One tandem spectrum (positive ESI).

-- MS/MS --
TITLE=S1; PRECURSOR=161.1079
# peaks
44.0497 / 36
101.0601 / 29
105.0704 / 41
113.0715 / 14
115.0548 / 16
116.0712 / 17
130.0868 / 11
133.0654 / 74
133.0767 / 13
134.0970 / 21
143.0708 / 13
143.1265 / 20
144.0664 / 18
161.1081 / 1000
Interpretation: The ion is C10H13N2+. This scan alone may not settle the call. CE 20.

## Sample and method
Acquired on: Thermo Orbitrap Exploris 480
Study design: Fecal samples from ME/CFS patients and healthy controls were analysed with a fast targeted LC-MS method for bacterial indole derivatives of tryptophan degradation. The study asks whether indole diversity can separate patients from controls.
Run details: clinical group: ME/CFS patient; material: feces; extract: 50% methanol, C18 solid phase extraction; condition: MECFS; sample source: Fecal sample
Project: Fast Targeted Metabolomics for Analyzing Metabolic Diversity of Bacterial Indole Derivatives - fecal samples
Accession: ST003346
